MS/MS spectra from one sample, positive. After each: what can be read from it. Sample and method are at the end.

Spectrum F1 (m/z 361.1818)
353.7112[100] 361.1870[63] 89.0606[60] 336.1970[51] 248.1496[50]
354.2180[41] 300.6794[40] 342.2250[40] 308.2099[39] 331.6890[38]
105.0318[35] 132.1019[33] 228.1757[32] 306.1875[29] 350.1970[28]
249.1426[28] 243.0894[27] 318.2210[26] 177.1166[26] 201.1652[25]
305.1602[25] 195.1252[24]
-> By mass alone: 89.0606 C4H9O2+. It comes off at 181 s.

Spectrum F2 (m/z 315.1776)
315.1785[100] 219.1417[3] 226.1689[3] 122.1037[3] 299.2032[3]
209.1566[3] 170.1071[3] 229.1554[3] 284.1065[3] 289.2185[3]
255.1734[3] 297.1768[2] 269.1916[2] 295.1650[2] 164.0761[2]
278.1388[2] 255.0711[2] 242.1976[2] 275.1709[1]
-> Ion formula probably C14H28NaO6+. Another ion of the same compound would help confirm this. It comes off at 233 s.

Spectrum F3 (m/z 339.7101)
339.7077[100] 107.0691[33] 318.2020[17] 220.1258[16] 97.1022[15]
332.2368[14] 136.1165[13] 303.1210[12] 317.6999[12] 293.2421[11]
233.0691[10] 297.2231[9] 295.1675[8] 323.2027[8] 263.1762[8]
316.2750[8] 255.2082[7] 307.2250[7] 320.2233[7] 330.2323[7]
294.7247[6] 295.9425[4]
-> By mass alone: 107.0691 C4H11O3+, 97.1022 C7H13+. It comes off at 339 s.

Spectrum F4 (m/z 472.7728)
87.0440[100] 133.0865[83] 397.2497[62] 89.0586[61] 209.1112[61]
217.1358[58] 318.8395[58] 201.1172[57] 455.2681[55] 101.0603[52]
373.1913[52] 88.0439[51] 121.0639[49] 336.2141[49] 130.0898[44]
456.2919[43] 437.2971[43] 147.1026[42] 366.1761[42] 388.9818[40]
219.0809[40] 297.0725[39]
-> By mass alone: 89.0586 C4H9O2+, 87.0440 C4H7O2+. It comes off at 217 s.

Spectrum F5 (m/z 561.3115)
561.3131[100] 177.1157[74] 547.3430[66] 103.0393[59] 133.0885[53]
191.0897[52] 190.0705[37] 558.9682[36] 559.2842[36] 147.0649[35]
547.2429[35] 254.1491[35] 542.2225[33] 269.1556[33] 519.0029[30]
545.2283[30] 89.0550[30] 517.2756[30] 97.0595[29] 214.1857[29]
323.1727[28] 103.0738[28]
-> Ion formula probably C24H49O14+. Much of the strong signal is not assigned to this ion. It comes off at 175 s.

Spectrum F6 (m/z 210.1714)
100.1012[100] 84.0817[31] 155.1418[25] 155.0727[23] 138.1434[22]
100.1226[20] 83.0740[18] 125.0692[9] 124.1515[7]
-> No confident match or formula. It comes off at 285 s.

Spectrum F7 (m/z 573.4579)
184.1701[100][C11H22NO+] 287.2349[100] 573.4572[53][C30H61N4O6+ precursor] 185.1700[52] 309.2177[40]
286.1381[20][C12H20N3O5+] 288.2436[19][C18H30N3+] 86.1021[18] 566.0417[17] 552.7433[17]
437.1797[15] 528.1733[15] 251.2128[14][C15H27N2O+] 242.9632[13] 211.0933[13][C6H15N2O6+]
213.1638[13][C16H21+] 430.2019[13] 291.1680[13] 372.1279[13] 567.3085[13]
330.1684[12] 529.1559[12]
-> [2M+H]+ of C15H30N2O3; best candidate, uncertain: carboxymethyl-dimethyl-[3-(octanoylamino)propyl]azanium, CCCCCCCC(=O)NCCC[N+](C)(C)CC(=O)[O-]. Class: Carboxylic acids and derivatives. Another ion of the same compound would help confirm this. (p = 0.61). It comes off at 197 s.

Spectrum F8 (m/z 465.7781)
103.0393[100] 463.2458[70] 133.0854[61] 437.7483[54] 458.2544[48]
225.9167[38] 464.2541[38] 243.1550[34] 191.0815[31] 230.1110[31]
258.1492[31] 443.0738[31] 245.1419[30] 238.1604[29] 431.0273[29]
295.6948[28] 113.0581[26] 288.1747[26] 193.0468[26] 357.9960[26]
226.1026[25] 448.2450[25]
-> Neutral losses: C2H4 to 437.7483. It comes off at 204 s.

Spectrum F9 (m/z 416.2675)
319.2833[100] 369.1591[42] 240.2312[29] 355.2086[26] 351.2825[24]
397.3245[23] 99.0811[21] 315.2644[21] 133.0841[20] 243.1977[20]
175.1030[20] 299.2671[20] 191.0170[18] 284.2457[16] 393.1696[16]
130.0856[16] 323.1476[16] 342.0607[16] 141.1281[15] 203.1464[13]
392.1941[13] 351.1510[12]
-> Ion formula probably C18H42NO7S+. A better scan would help confirm this. It comes off at 367 s.

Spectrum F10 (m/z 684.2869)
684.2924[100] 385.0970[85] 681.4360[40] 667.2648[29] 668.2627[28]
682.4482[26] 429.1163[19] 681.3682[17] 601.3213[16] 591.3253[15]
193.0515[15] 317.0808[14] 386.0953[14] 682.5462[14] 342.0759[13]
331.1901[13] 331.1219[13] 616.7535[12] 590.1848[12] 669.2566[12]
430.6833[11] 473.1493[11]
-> Neutral losses: NH3 to 667.2648. It comes off at 265 s.

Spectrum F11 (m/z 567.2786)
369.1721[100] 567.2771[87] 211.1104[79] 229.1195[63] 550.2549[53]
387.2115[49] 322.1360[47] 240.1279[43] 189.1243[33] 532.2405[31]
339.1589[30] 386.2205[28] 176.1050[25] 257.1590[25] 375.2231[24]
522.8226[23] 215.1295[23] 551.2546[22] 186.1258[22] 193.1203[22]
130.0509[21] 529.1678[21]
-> Formula candidates: C34H39N4O2S+ 0.11; C30H39N4O7+ 0.09. Neutral losses: NH3 to 550.2549, H2O + NH3 to 532.2405, C6H12O6 to 387.2115. It comes off at 147 s.

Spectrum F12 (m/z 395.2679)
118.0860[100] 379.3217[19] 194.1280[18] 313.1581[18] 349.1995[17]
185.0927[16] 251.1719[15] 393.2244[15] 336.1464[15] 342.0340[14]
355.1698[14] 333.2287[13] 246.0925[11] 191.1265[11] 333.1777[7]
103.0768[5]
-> By mass alone: 118.0860 C5H12NO2+, 103.0768 C5H11O2+. It comes off at 246 s.

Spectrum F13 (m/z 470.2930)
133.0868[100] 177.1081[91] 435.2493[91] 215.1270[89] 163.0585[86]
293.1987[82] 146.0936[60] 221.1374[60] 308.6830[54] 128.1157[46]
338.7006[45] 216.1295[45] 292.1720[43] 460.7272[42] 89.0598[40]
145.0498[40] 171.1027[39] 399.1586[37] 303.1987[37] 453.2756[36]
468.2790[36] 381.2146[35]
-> By mass alone: 89.0598 C4H9O2+. It comes off at 225 s.

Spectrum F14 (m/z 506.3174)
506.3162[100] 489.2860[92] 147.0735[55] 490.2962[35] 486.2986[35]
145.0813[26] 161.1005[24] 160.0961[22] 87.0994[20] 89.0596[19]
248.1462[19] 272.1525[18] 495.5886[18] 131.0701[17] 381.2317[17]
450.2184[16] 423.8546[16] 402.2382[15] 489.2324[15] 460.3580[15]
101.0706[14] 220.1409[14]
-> Ion formula C21H48NO12+; adduct and structure open. A better scan would help confirm this. It comes off at 154 s.

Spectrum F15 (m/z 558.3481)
133.0872[100][C6H13O3+] 177.1130[87][C8H17O4+] 89.0597[60][C4H9O2+] 221.1447[40] 102.0662[40]
543.3848[31] 556.6187[30] 552.3398[27] 243.1495[27] 185.1164[26][C10H17O3+]
117.0950[26] 159.1007[26][C8H15O3+] 544.4020[25] 146.0967[25] 103.0843[24]
216.1146[24] 215.1302[24] 206.1396[22][C9H20NO4+] 223.1537[22][C10H23O5+] 371.2218[22]
238.1656[22][C10H24NO5+] 165.0575[21]
-> Ion formula C25H52NO12+; adduct and structure open. A better scan would help confirm this. (p = 0.94). It comes off at 232 s.

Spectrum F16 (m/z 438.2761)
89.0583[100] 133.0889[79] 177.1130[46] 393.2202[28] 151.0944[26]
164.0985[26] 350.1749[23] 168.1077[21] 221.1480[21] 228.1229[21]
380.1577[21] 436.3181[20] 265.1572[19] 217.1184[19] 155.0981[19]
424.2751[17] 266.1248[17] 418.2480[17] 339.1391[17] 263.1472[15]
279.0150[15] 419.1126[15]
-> Neutral losses: C2H7N to 393.2202. By mass alone: 89.0583 C4H9O2+. It comes off at 221 s.

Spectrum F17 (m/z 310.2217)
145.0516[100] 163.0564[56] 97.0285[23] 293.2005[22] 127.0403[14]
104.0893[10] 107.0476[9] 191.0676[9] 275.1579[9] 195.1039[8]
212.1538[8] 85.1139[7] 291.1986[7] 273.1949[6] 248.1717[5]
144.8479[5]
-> Ion formula probably C14H32NO6+. A better scan would help confirm this. It comes off at 233 s.

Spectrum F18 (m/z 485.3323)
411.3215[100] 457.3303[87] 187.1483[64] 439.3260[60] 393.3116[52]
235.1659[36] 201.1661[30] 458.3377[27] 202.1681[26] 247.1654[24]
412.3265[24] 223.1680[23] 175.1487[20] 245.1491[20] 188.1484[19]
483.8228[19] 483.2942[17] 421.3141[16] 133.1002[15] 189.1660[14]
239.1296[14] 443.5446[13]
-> Neutral losses: CH2O2 to 439.3260, CH2O2 + H2O to 421.3141. It comes off at 329 s.

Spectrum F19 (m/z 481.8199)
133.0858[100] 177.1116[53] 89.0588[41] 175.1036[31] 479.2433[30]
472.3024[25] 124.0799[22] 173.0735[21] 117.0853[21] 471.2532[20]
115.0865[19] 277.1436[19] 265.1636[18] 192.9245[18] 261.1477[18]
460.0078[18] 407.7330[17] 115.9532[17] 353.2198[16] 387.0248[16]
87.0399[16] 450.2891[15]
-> By mass alone: 115.0865 C5H11N2O+, 89.0588 C4H9O2+. It comes off at 203 s.

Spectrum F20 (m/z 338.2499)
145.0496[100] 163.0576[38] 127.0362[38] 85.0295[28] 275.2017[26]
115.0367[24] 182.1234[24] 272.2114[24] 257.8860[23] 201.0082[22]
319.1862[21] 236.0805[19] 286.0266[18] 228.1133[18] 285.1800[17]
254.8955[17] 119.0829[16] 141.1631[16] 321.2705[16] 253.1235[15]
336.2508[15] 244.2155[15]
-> By mass alone: 141.1631 C10H21+, 85.0295 C4H5O2+. It comes off at 276 s.

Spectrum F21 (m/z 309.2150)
309.2130[100][C15H30N2NaO3+ precursor] 184.1696[21][C11H22NO+ (C4H8NNaO2 lost)] 206.1527[16] 251.2078[14][C13H28N2NaO+ (C2H2O2 lost)] 126.0524[5][C4H9NNaO2+ (C11H21NO lost)]
185.1765[5] 255.2017[3][C12H28N2NaO2+ (C3H2O lost)] 231.0974[2] 307.2588[2] 173.0536[2]
235.1679[2] 251.0887[2] 155.1033[1][C7H16NaO2+ (C8H14N2O lost)]
-> [M+Na]+ of C15H30N2O3; best candidate, uncertain: carboxymethyl-dimethyl-[3-(octanoylamino)propyl]azanium, CCCCCCCC(=O)NCCC[N+](C)(C)CC(=O)[O-]. Class: Carboxylic acids and derivatives. (p = 0.69). It comes off at 196 s.
Ranked candidates for C15H30N2O3 [M+Na]+: carboxymethyl-dimethyl-[3-(octanoylamino)propyl]azanium, CCCCCCCC(=O)NCCC[N+](C)(C)CC(=O)[O-]: 69%; other: 31%

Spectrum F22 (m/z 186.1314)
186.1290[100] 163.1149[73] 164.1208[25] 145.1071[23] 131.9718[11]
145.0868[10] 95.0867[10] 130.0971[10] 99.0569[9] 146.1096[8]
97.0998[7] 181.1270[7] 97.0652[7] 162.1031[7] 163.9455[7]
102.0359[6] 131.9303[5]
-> By mass alone: 97.0998 C7H13+, 95.0867 C7H11+. It comes off at 219 s.

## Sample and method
Source: Homo sapiens
Instrument: maXis
Preparation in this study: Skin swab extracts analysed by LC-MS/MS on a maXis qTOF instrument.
This injection: material: skin swab extract
Data set: skin swabs
Accession: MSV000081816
